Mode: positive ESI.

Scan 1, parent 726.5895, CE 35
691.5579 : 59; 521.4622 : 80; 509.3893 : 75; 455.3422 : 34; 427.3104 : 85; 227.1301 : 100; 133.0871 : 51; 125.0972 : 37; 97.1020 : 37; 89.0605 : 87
Tentative composition C42H80NO8+. The spectrum may be mixed. RT = 7.6 min

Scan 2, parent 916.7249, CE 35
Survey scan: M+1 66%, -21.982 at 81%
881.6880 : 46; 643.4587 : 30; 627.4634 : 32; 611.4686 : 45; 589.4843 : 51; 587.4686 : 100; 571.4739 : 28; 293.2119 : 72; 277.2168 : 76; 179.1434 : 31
Tentative composition C55H98NO9+. RT = 7.6 min.
Annotated peaks: 179.1434 C12H19O+ | 277.2168 C18H29O2+ | 293.2119 C18H29O3+ | 571.4739 C37H63O4+ | 587.4686 C37H63O5+ | 589.4843 C37H65O5+ | 611.4686 C39H63O5+ | 627.4634 C39H63O6+ | 643.4587 C39H63O7+ | 881.6880 C55H93O8+ (loss of H2O + NH3)

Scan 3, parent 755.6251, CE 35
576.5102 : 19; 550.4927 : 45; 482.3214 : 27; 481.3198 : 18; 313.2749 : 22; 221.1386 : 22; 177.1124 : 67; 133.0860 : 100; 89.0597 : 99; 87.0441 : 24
Tentative composition C44H84NO8+. The selected precursor is its M+1 isotope peak. Confidence 0.70. The spectrum may be mixed. RT = 7.6 min

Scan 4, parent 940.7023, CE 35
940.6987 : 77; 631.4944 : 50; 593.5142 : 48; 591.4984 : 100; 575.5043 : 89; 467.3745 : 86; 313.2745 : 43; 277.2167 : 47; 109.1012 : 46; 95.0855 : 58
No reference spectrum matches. No confident formula. By mass alone: 109.1012 C8H13+, 95.0855 C7H11+. The spectrum may be mixed. RT = 7.6 min

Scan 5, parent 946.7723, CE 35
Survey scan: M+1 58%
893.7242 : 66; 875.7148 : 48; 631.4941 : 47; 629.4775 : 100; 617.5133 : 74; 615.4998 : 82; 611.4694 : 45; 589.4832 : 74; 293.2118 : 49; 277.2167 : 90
Tentative composition C57H104NO9+. RT = 7.6 min.
Annotated peaks: 277.2167 C18H29O2+ | 293.2118 C18H29O3+ | 589.4832 C37H65O5+ | 615.4998 C39H67O5+ | 617.5133 C39H69O5+ | 629.4775 C39H65O6+ | 631.4941 C39H67O6+ | 875.7148 C57H95O6+ (loss of H9NO3) | 893.7242 C57H97O7+ (loss of 2 H2O + NH3)

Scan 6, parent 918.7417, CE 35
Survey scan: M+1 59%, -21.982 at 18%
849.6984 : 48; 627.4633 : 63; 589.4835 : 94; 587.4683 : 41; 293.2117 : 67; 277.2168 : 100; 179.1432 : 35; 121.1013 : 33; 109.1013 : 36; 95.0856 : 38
Tentative composition C55H100NO9+. RT = 7.6 min.
Annotated peaks: 95.0856 C7H11+ | 109.1013 C8H13+ | 179.1432 C12H19O+ | 277.2168 C18H29O2+ | 293.2117 C18H29O3+ | 587.4683 C37H63O5+ | 589.4835 C37H65O5+

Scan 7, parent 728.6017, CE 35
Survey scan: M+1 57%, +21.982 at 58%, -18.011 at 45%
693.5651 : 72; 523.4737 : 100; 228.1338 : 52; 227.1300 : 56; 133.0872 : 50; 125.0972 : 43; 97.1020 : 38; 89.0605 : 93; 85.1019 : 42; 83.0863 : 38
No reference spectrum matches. No confident formula. Losses from the precursor: H2O + NH3 to 693.5651. By mass alone: 89.0605 C4H9O2+, 85.1019 C6H13+, 83.0863 C6H11+. Possible markers: 89.0605 (polyethylene glycol unit). RT = 7.6 min

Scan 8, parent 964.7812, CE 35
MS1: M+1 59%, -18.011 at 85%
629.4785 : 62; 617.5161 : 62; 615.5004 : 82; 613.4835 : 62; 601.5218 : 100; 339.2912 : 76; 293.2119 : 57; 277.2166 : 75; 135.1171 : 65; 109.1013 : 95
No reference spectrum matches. No confident formula. By mass alone: 109.1013 C8H13+. RT = 7.6 min

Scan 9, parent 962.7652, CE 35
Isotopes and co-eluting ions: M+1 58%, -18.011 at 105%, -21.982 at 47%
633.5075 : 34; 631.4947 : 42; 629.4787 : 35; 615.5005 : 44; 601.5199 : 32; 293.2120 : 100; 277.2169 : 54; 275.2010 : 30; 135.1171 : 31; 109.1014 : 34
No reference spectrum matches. No confident formula. By mass alone: 109.1014 C8H13+. RT = 7.6 min

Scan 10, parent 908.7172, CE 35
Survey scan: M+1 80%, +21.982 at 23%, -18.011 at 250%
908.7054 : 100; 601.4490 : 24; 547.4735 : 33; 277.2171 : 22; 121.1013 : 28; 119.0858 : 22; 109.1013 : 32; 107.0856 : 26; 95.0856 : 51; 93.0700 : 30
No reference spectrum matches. No confident formula. By mass alone: 119.0858 C9H11+, 109.1013 C8H13+, 107.0856 C8H11+, 95.0856 C7H11+, 93.0700 C7H9+. RT = 7.6 min

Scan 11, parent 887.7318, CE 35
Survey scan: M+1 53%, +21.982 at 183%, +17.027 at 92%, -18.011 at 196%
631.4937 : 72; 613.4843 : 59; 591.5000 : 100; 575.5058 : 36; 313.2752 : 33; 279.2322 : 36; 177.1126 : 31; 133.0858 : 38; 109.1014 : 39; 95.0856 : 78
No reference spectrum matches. No confident formula. By mass alone: 133.0858 C6H13O3+, 109.1014 C8H13+, 95.0856 C7H11+. Possible markers: 133.0858 (polyethylene glycol unit). RT = 7.6 min

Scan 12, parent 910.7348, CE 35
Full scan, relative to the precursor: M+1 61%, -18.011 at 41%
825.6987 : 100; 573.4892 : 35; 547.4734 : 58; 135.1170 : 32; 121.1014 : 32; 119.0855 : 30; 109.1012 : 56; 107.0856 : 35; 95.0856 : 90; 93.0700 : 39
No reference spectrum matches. No confident formula. By mass alone: 119.0855 C9H11+, 109.1012 C8H13+, 107.0856 C8H11+, 95.0856 C7H11+, 93.0700 C7H9+. RT = 7.6 min

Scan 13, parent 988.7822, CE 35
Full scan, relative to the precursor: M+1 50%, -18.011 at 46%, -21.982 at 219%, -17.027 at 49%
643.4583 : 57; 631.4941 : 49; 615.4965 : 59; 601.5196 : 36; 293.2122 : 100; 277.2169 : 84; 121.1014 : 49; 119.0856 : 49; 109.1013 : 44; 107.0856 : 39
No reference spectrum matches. No confident formula. By mass alone: 119.0856 C9H11+, 109.1013 C8H13+, 107.0856 C8H11+. RT = 7.6 min

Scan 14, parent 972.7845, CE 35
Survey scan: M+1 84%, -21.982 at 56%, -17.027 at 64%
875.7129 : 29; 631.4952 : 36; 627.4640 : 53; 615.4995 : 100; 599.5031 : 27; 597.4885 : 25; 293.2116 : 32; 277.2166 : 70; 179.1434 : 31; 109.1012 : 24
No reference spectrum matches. No confident formula. By mass alone: 109.1012 C8H13+. RT = 7.6 min

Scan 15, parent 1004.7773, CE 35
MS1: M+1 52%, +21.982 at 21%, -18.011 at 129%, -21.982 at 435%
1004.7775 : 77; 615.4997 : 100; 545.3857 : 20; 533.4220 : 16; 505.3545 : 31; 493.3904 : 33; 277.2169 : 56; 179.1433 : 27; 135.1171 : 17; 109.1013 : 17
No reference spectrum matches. No confident formula. By mass alone: 109.1013 C8H13+. RT = 7.6 min

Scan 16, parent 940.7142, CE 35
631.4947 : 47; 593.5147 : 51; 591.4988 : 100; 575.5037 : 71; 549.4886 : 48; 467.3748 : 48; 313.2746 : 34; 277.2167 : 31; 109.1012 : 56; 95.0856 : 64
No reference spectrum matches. No confident formula. By mass alone: 109.1012 C8H13+, 95.0856 C7H11+. The spectrum may be mixed. RT = 7.6 min

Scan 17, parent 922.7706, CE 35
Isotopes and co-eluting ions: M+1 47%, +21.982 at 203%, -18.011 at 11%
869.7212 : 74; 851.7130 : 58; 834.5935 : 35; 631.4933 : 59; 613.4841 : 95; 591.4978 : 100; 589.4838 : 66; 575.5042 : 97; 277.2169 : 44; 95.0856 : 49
Tentative composition C55H104NO9+. RT = 7.6 min.
Annotated peaks: 95.0856 C7H11+ | 277.2169 C18H29O2+ | 575.5042 C37H67O4+ | 589.4838 C37H65O5+ | 591.4978 C37H67O5+ | 851.7130 C55H95O6+ (loss of H9NO3) | 869.7212 C55H97O7+ (loss of 2 H2O + NH3)

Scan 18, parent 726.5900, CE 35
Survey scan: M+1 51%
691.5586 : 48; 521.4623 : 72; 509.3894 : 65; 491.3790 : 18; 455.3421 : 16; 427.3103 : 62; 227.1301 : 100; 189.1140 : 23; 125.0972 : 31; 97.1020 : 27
Tentative composition C42H80NO8+. RT = 7.6 min

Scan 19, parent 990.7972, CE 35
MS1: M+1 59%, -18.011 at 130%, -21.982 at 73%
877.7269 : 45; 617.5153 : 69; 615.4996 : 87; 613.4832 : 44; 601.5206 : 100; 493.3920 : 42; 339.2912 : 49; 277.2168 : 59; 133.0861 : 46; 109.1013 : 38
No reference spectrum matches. No confident formula. By mass alone: 133.0861 C6H13O3+, 109.1013 C8H13+. Possible markers: 133.0861 (polyethylene glycol unit). RT = 7.6 min

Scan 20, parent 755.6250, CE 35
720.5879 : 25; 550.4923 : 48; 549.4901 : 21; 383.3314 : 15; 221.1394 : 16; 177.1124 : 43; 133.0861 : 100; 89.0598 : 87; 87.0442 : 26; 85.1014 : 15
Tentative composition C44H84NO8+. The selected precursor is its M+1 isotope peak. Confidence 0.70. The spectrum may be mixed. RT = 7.6 min

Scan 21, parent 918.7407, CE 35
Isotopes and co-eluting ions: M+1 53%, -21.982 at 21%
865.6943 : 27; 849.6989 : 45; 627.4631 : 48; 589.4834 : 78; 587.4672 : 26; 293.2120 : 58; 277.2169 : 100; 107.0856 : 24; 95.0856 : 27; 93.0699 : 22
Tentative composition C55H100NO9+. RT = 7.6 min.
Annotated peaks: 93.0699 C7H9+ | 95.0856 C7H11+ | 107.0856 C8H11+ | 277.2169 C18H29O2+ | 293.2120 C18H29O3+ | 587.4672 C37H63O5+ | 589.4834 C37H65O5+ | 865.6943 C55H93O7+ (loss of 2 H2O + NH3)

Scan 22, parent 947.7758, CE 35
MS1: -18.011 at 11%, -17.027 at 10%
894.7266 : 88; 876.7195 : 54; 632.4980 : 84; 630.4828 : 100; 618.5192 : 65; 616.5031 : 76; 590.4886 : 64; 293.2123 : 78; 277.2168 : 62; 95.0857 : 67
Tentative composition C57H104NO9+. The selected precursor is its M+1 isotope peak. Confidence 0.70. RT = 7.6 min

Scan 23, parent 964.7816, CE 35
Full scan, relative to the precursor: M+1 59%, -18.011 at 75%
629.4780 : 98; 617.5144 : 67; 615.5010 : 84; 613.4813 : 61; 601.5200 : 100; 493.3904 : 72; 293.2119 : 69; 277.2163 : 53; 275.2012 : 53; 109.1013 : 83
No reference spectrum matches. No confident formula. By mass alone: 109.1013 C8H13+. RT = 7.7 min

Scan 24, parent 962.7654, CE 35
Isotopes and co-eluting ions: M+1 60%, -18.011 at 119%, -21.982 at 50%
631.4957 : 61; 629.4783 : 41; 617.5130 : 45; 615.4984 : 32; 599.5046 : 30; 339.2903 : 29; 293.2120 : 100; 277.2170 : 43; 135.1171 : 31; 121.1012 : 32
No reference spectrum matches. No confident formula. RT = 7.7 min

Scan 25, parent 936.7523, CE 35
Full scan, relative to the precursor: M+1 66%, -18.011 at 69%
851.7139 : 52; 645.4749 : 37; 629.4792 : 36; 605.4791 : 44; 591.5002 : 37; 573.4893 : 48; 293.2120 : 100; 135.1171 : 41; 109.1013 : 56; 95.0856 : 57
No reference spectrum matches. No confident formula. By mass alone: 109.1013 C8H13+, 95.0856 C7H11+. RT = 7.7 min

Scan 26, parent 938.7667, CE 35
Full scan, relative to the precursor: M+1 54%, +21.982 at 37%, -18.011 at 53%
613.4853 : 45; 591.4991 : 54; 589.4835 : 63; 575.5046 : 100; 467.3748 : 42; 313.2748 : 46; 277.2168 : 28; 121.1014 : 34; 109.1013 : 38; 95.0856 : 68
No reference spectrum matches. No confident formula. By mass alone: 109.1013 C8H13+, 95.0856 C7H11+. RT = 7.7 min

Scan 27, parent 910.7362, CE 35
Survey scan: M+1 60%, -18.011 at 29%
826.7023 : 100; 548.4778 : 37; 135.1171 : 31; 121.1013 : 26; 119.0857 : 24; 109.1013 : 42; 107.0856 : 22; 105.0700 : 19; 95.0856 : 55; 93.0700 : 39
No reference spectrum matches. No confident formula. By mass alone: 119.0857 C9H11+, 109.1013 C8H13+, 107.0856 C8H11+, 105.0700 C8H9+, 95.0856 C7H11+, 93.0700 C7H9+. RT = 7.7 min

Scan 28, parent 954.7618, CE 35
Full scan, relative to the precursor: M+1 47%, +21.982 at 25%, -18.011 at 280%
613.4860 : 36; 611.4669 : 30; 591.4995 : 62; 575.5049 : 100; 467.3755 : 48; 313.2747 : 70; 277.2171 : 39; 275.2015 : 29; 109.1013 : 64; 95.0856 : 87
Tentative composition C62H100NO6+. This scan alone may not settle the call. Confidence 0.71. RT = 7.7 min.
Annotated peaks: 95.0856 C7H11+ | 109.1013 C8H13+ | 275.2015 C18H27O2+ | 277.2171 C18H29O2+ | 313.2747 C19H37O3+ | 575.5049 C37H67O4+ | 591.4995 C37H67O5+ | 611.4669 C39H63O5+ | 613.4860 C42H63NO2+•

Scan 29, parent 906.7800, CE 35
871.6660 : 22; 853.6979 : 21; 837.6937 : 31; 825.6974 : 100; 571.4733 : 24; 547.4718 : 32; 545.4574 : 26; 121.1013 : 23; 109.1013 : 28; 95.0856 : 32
Tentative composition C55H104NO8+. The spectrum may be mixed. RT = 7.7 min.
Annotated peaks: 95.0856 C7H11+ | 109.1013 C8H13+ | 545.4574 C35H61O4+ | 547.4718 C35H63O4+ | 825.6974 C53H93O6+ (loss of C2H11NO2)

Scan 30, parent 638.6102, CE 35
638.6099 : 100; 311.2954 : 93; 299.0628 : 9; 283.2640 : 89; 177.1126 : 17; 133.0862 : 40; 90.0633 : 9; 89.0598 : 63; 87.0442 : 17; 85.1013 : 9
Composition C40H80NO4+; not identified further. This scan alone may not settle the call. Confidence 0.93. The spectrum may be mixed. RT = 7.7 min.
Annotated peaks: 85.1013 C6H13+ | 87.0442 C4H7O2+ | 283.2640 C18H35O2+ | 311.2954 C20H39O2+ | 638.6099 C40H80NO4+ precursor

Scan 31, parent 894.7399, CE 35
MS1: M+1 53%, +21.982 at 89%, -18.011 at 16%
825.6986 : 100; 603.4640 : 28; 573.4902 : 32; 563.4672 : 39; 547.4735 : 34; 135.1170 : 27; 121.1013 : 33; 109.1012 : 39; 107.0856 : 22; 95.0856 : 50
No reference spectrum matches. No confident formula. By mass alone: 109.1012 C8H13+, 107.0856 C8H11+, 95.0856 C7H11+. RT = 7.7 min

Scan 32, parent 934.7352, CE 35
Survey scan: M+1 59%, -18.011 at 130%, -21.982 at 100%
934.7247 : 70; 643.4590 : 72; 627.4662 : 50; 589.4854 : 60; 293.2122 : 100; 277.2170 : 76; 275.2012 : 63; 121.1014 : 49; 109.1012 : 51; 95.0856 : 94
Tentative composition C55H100NO10+. Another ion of the same compound would help confirm this. Confidence 0.62. RT = 7.7 min.
Annotated peaks: 95.0856 C7H11+ | 109.1012 C8H13+ | 275.2012 C18H27O2+ | 277.2170 C18H29O2+ | 293.2122 C18H29O3+ | 589.4854 C37H65O5+ | 934.7247 C55H100NO10+ precursor

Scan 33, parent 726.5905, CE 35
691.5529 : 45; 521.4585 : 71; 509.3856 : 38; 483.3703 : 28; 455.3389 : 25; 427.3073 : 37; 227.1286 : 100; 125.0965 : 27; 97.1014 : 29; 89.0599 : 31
Tentative composition C42H80NO8+. The spectrum may be mixed. RT = 7.7 min.
Annotated peaks: 97.1014 C7H13+ | 125.0965 C8H13O+ | 227.1286 C12H19O4+ | 427.3073 C24H43O6+ | 455.3389 C26H47O6+ | 483.3703 C28H51O6+ | 509.3856 C30H53O6+ | 521.4585 C33H61O4+ | 691.5529 C42H75O7+ (loss of H2O + NH3)

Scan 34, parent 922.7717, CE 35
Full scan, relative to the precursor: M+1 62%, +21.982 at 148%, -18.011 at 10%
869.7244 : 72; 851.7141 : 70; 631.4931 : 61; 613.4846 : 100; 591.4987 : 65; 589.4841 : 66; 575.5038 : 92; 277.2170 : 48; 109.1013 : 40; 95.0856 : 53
Tentative composition C55H104NO9+. Confidence 0.66. RT = 7.7 min.
Annotated peaks: 95.0856 C7H11+ | 109.1013 C8H13+ | 277.2170 C18H29O2+ | 575.5038 C37H67O4+ | 589.4841 C37H65O5+ | 591.4987 C37H67O5+ | 851.7141 C55H95O6+ (loss of H9NO3) | 869.7244 C55H97O7+ (loss of 2 H2O + NH3)

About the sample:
Source: Homo sapiens
MS platform: Obitrap ID-X Tribrid
Study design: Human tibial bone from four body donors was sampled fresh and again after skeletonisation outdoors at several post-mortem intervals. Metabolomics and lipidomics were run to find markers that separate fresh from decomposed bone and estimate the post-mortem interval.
Run details: time: 2-10 days (fresh, pre-placement); decomposition stage: Fresh; material: tibial bone; method: reversed-phase C18, positive ESI, lipidomics; clinical group: deceased body donor
Project: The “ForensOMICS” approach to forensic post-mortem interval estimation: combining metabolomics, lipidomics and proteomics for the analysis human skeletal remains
